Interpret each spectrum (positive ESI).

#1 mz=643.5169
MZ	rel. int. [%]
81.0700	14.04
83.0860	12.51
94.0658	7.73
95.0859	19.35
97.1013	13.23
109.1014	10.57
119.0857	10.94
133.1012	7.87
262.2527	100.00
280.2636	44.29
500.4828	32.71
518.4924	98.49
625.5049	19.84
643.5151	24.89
C36H72N2O5P+; most likely C36H71N2O5P as [M+H]+. No structure assigned. Eluted at 18.2 min.
Chance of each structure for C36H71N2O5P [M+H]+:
CCCCCCCCCC=CCCC=CC(O)C(COP(=O)(O)CCN)NC(=O)CCCCCCCCCCCCCCC, p=57%
other, p=43%
Assigned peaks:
81.0700 C6H9+
83.0860 C6H11+
94.0658 C6H8N+
95.0859 C7H11+
97.1013 C7H13+
109.1014 C8H13+
119.0857 C9H11+
133.1012 C10H13+
262.2527 C18H32N+
280.2636 C18H34NO+
500.4828 C34H62NO+
518.4924 C34H64NO2+
625.5049 C36H70N2O4P+ (loss of H2O)
643.5151 precursor

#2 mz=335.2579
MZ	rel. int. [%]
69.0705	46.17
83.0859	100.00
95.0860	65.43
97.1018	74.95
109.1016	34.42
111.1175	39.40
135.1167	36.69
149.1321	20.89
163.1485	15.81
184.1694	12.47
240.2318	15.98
Ion formula probably C21H35O3+. A better scan would help confirm this. Eluted at 18.9 min.
Assigned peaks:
69.0705 C5H9+
83.0859 C6H11+
95.0860 C7H11+
97.1018 C7H13+
109.1016 C8H13+
111.1175 C8H15+
135.1167 C10H15+
149.1321 C11H17+
163.1485 C12H19+

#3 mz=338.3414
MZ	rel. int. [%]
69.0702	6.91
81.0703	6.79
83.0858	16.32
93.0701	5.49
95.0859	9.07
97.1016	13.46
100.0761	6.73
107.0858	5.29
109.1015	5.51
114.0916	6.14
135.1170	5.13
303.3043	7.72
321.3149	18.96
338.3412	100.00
C22H44NO+; most likely C22H43NO as [M+H]+. No structure assigned. Likely class: Fatty Acyls. Eluted at 18.9 min.
Assigned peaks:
69.0702 C5H9+
81.0703 C6H9+
83.0858 C6H11+
93.0701 C7H9+
95.0859 C7H11+
97.1016 C7H13+
100.0761 C5H10NO+
107.0858 C8H11+
109.1015 C8H13+
114.0916 C6H12NO+
135.1170 C10H15+
303.3043 C22H39+ (loss of H2O + NH3)
321.3149 C22H41O+ (loss of NH3)
338.3412 precursor

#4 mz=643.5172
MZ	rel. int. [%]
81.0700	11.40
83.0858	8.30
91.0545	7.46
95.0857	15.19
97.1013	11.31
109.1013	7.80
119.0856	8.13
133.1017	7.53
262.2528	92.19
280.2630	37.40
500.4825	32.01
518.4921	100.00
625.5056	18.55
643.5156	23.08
C36H72N2O5P+; most likely C36H71N2O5P as [M+H]+. No structure assigned. Eluted at 19.2 min.
Chance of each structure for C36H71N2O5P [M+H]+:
CCCCCCCCCC=CCCC=CC(O)C(COP(=O)(O)CCN)NC(=O)CCCCCCCCCCCCCCC, p=57%
other, p=43%
Assigned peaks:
81.0700 C6H9+
83.0858 C6H11+
91.0545 C7H7+
95.0857 C7H11+
97.1013 C7H13+
109.1013 C8H13+
119.0856 C9H11+
133.1017 C10H13+
262.2528 C18H32N+
280.2630 C18H34NO+
500.4825 C34H62NO+
518.4921 C34H64NO2+
625.5056 C36H70N2O4P+ (loss of H2O)
643.5156 precursor

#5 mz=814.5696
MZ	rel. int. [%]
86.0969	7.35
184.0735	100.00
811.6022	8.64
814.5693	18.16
A weak lead: LPC 40:9, C48H80NO7P, [M+H]+. A better scan would help confirm this. Eluted at 19.9 min.
Assigned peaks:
86.0969 C5H12N+
814.5693 precursor

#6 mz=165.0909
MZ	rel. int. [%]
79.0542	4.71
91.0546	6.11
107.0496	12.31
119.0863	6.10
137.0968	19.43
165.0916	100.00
C10H13O2+; most likely C10H12O2 as [M+H]+. No structure assigned. Eluted at 20.2 min.
Assigned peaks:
79.0542 C6H7+ (loss of C4H6O2)
91.0546 C7H7+ (loss of C3H6O2)
107.0496 C7H7O+ (loss of C3H6O)
119.0863 C9H11+ (loss of CH2O2)
137.0968 C9H13O+ (loss of CO)
165.0916 precursor

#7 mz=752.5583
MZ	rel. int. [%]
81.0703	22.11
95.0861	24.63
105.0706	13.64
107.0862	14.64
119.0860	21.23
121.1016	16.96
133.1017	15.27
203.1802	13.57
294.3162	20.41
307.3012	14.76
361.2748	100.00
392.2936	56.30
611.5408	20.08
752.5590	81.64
Ion formula probably C43H79NO7P+. Likely class: Glycerophospholipids. Eluted at 20.2 min.
Assigned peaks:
81.0703 C6H9+
95.0861 C7H11+
105.0706 C8H9+
107.0862 C8H11+
119.0860 C9H11+
121.1016 C9H13+
133.1017 C10H13+
203.1802 C15H23+
294.3162 C20H40N+
361.2748 C23H37O3+
611.5408 C41H71O3+
752.5590 precursor

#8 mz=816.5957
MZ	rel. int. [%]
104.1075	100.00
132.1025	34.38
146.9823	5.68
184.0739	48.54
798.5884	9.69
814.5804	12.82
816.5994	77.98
Small ions: 132.1025 C6H14NO2+, 104.1075 C5H14NO+. Possible markers: 104.1075 (choline). No formula scored well. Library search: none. Eluted at 20.3 min.

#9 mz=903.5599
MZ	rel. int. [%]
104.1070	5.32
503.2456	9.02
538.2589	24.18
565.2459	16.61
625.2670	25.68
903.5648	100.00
[M+H]+ of C55H74N4O7; a weak lead is C=Cc1c(C)c2cc3nc(c4c5nc(cc6[nH]c(cc1[nH]2)c(C)c6CC)C(C)=C5C(=O)OC4(O)C(=O)OC)C(CCC(=O)OCC=C(C)CCCC(C)CCCC(C)CCCC(C)C)C3C or something close to it. Likely class: Tetrapyrroles and derivatives. Eluted at 20.4 min.
Chance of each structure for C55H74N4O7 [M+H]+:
C=Cc1c(C)c2cc3nc(c4c5nc(cc6[nH]c(cc1[nH]2)c(C)c6CC)C(C)=C5C(=O)OC4(O)C(=O)OC)C(CCC(=O)OCC=C(C)CCCC(C)CCCC(C)CCCC(C)C)C3C, p=62%
other, p=38%
Assigned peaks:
104.1070 C5H14NO+
503.2456 C32H31N4O2+
538.2589 C34H36NO5+
565.2459 C33H33N4O5+
625.2670 C35H37N4O7+
903.5648 precursor

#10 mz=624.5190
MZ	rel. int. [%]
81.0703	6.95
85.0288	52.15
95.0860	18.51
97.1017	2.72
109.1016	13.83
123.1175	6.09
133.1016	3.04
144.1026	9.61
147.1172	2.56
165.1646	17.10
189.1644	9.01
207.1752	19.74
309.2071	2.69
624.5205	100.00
Formula candidates: C37H70NO6+ 0.86. Assuming C37H70NO6+: peaks explained: 309.2071 C18H29O4+, 207.1752 C14H23O+, 189.1644 C14H21+, 165.1646 C12H21+, 147.1172 C11H15+, 133.1016 C10H13+, 123.1175 C9H15+, 109.1016 C8H13+, 97.1017 C7H13+, 95.0860 C7H11+, 85.0288 C4H5O2+, 81.0703 C6H9+. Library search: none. Eluted at 20.5 min.

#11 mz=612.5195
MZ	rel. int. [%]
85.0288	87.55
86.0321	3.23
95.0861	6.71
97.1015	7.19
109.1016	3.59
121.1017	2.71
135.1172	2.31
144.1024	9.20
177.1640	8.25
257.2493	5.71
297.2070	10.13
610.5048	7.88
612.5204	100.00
Formula candidates: C36H70NO6+ 0.68. Assuming C36H70NO6+: fragments: 297.2070 C17H29O4+, 177.1640 C13H21+, 109.1016 C8H13+, 97.1015 C7H13+, 95.0861 C7H11+, 85.0288 C4H5O2+. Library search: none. Eluted at 20.5 min.

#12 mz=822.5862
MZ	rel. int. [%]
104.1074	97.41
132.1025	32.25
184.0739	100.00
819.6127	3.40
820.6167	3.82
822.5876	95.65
Small ions: 132.1025 C6H14NO2+, 104.1074 C5H14NO+. Possible markers: 104.1074 (choline). No formula scored well. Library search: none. Eluted at 20.5 min.

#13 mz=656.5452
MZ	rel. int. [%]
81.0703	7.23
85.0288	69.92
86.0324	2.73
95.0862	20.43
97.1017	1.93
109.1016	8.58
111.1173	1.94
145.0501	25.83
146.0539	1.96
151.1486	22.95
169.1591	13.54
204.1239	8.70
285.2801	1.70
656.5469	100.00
Small ions: 169.1591 C11H21O+, 151.1486 C11H19+, 109.1016 C8H13+, 95.0862 C7H11+, 85.0288 C4H5O2+, 81.0703 C6H9+. No formula scored well. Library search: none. Eluted at 20.5 min.

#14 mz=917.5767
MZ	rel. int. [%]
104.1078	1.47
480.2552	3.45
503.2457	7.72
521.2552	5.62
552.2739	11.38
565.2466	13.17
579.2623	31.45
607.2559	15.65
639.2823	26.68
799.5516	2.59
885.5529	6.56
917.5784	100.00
C56H77N4O7+; most likely C56H76N4O7 as [M+H]+. No structure assigned. Likely class: Tetrapyrroles and derivatives. A better scan would help confirm this. Eluted at 20.5 min.
Chance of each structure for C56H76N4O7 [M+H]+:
C=Cc1c(C)c2cc3nc(c4c5nc(cc6[nH]c(cc1[nH]2)c(C)c6CC)C(C)=C5C(=O)OC4(OC)C(=O)OC)C(CCC(=O)OCC=C(C)CCCC(C)CCCC(C)CCCC(C)C)C3C, p=29%
C=Cc1c2[nH]c(c1C)C=C1N=C(C(=C(O)C(=O)OC)C3=NC(=CC4=NC(=C2)C(C)=C4CC)C(C)=C3C(=O)OC)C(CCC(=O)OCC=C(C)CCCC(C)CCCC(C)CCCC(C)C)C1C, p=20%
other, p=51%
Assigned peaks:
104.1078 C5H14NO+
480.2552 C32H34NO3+
503.2457 C32H31N4O2+
552.2739 C35H38NO5+
607.2559 C35H35N4O6+
639.2823 C36H39N4O7+
885.5529 C55H73N4O6+ (loss of CH4O)
917.5784 precursor

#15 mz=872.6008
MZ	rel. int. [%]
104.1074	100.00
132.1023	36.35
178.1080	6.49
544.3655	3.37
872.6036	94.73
Ion formula probably C54H82NO8+. Eluted at 20.7 min.
Assigned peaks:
104.1074 C5H14NO+
132.1023 C6H14NO2+
178.1080 C7H16NO4+
872.6036 precursor

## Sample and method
Organism: Orbicella faveolata
Mass spectrometer: impact II
Preparation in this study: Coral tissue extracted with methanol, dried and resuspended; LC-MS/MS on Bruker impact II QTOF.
Time: Summer
Setting: Looe
Material: coral tissue extract
Treatment: amoxicillin
Data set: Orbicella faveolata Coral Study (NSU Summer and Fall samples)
